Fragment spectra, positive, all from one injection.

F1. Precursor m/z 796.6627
m/z 604.6700/5.2 616.6396/100.0 [C42H82NO+] 618.6707/10.1 634.6608/47.4.
ID: Likely formula C47H89NO8 ([M+H]+, ion C47H90NO8+). Class: Sphingolipids. This scan alone may not settle the call. Estimated probability 0.91. RT = 3684 s

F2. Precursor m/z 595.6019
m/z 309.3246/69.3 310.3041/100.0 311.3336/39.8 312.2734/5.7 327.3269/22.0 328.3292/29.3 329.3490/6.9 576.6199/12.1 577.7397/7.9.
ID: Tentative composition C38H77N2O2+. The selected precursor is its M+2 isotope peak. RT = 3762 s

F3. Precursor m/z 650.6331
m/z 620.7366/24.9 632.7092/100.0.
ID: Tentative composition C42H82NO3+. The selected precursor is its M+2 isotope peak. RT = 3768 s

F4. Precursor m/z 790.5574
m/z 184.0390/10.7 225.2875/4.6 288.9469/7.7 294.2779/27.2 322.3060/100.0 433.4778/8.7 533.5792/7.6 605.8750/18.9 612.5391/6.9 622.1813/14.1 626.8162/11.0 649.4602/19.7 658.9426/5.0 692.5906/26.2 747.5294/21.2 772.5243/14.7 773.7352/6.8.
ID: The ion is C42H81NO10P+. This scan alone may not settle the call. RT = 3736 s

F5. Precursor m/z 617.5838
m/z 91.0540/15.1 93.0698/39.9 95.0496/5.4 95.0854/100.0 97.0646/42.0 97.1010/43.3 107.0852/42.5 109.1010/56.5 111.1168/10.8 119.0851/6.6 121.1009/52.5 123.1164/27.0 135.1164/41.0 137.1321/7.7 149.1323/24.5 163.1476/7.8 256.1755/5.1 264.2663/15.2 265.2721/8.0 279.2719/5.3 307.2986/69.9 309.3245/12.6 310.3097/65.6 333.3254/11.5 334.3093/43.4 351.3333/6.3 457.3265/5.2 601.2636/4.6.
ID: Small ions: 163.1476 C12H19+, 149.1323 C11H17+, 137.1321 C10H17+, 135.1164 C10H15+, 123.1164 C9H15+, 121.1009 C9H13+, 119.0851 C9H11+, 111.1168 C8H15+, 109.1010 C8H13+, 107.0852 C8H11+, 97.1010 C7H13+, 97.0646 C6H9O+, 95.0854 C7H11+, 95.0496 C6H7O+, 93.0698 C7H9+, 91.0540 C7H7+. Possible markers: 91.0540 (benzyl or tropylium). No formula scored well. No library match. RT = 3747 s

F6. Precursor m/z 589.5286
m/z 95.0852/7.4 [C7H11+] 109.1011/4.3 [C8H13+] 266.2836/100.0 [C18H36N+] 267.2872/16.4 340.3571/8.0 [C22H46NO+].
ID: Tentative composition C37H69N2O3+. This ion alone may not settle the call. Estimated probability 0.50. RT = 3718 s

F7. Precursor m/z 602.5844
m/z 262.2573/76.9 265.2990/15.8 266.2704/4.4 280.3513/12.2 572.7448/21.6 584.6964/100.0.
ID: Tentative composition C40H76NO2+. Some main peaks are unassigned, so the spectrum may be mixed. RT = 3729 s

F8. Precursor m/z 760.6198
m/z 184.0135/84.3 364.3093/5.7 365.3152/8.8 367.3571/14.3 [C24H47O2+] 368.3251/22.2 369.3676/16.3 390.3728/4.2 [C26H48NO+] 391.2943/7.2 392.3557/62.3 393.3267/100.0 394.2802/58.4 742.6707/38.2.
ID: Tentative composition C43H87NO7P+. Class: Glycerophospholipids. This scan alone may not settle the call. Estimated probability 0.88. RT = 3740 s

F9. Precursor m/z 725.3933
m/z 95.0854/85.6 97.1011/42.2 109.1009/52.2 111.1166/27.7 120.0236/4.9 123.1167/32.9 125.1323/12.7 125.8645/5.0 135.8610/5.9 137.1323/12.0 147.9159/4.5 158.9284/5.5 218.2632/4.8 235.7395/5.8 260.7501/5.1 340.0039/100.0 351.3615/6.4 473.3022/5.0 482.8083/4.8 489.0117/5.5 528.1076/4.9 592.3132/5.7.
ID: Small ions: 137.1323 C10H17+, 125.1323 C9H17+, 123.1167 C9H15+, 111.1166 C8H15+, 109.1009 C8H13+, 97.1011 C7H13+, 95.0854 C7H11+. No formula scored well. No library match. RT = 3730 s

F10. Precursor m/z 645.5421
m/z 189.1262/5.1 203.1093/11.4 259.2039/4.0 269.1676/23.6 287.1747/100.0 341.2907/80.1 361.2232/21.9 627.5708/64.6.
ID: Tentative composition C41H73O5+. This scan alone may not settle the call. Some main peaks are unassigned, so the spectrum may be mixed. RT = 3685 s

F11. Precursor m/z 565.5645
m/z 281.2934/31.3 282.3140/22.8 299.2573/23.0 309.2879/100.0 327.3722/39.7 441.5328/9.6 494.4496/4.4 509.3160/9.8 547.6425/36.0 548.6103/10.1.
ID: Tentative composition C36H73N2O2+. RT = 3744 s

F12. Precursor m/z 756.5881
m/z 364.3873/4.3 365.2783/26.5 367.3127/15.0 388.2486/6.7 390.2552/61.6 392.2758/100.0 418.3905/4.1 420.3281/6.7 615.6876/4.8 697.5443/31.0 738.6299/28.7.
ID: Tentative composition C43H83NO7P+. RT = 3676 s

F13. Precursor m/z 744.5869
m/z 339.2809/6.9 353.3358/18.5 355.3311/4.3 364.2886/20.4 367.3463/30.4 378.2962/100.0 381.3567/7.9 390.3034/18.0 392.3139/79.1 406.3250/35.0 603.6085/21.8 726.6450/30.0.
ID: Tentative composition C42H83NO7P+. This scan alone may not settle the call. RT = 3680 s

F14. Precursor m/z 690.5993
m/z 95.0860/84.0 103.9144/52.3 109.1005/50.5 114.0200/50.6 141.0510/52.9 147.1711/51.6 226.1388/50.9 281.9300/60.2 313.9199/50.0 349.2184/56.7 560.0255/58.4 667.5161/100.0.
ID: Tentative composition C43H80NO5+. This scan alone may not settle the call. RT = 3687 s

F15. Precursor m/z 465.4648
m/z 95.0854/16.5 [C7H11+] 97.1011/13.5 [C7H13+] 103.0752/3.5 [C5H11O2+] 109.1010/11.6 [C8H13+] 111.1167/8.1 [C8H15+] 121.1009/2.8 [C9H13+] 123.1166/7.5 [C9H15+] 125.0959/3.3 [C8H13O+] 125.1322/3.2 [C9H17+] 135.1167/3.8 [C10H15+] 137.1322/4.0 [C10H17+] 139.1115/4.6 [C9H15O+] 149.1322/4.2 [C11H17+] 153.1271/3.5 [C10H17O+] 163.1478/3.2 [C12H19+] 167.1427/2.9 [C11H19O+] 177.1636/2.2 [C13H21+] 181.1583/2.6 [C12H21O+] 391.3922/2.9 [C27H51O+ loss of C4H10O] 393.4089/2.2 [C27H53O+ loss of C4H8O] 411.4187/53.1 [C27H55O2+ loss of C4H6] 465.4656/100.0 [precursor].
ID: Tentative composition C31H61O2+. This ion alone may not settle the call. Estimated probability 0.56. RT = 3749 s

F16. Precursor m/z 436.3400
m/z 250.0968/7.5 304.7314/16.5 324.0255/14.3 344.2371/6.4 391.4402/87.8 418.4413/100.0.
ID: Tentative composition C26H46NO4+. RT = 3780 s

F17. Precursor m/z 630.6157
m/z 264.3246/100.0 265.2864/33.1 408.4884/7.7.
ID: Tentative composition C42H80NO2+. This scan alone may not settle the call. RT = 3772 s

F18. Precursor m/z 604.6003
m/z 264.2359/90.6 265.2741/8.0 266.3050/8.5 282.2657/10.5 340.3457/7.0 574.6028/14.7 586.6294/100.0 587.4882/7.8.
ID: Tentative composition C40H78NO2+. This scan alone may not settle the call. Some main peaks are unassigned, so the spectrum may be mixed. RT = 3664 s

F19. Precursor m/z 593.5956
m/z 309.3256/100.0 [C20H41N2+] 310.2700/20.7 327.3112/31.2 575.6097/10.1.
ID: Tentative composition C38H77N2O2+. Estimated probability 0.81. RT = 3754 s

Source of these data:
Species: Mus musculus
Acquired on: LTQ Orbitrap Velos
Study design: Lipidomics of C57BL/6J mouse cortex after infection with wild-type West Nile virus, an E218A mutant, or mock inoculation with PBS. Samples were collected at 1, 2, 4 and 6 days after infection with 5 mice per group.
Extract: MPLEx chloroform/methanol, lipid phase
Treatment: West Nile virus E218A mutant
Strain: C57BL/6J
Time: 6 days
Material: brain cortex
Method: LC-MS/MS lipidomics, positive mode, C18 150 mm
Data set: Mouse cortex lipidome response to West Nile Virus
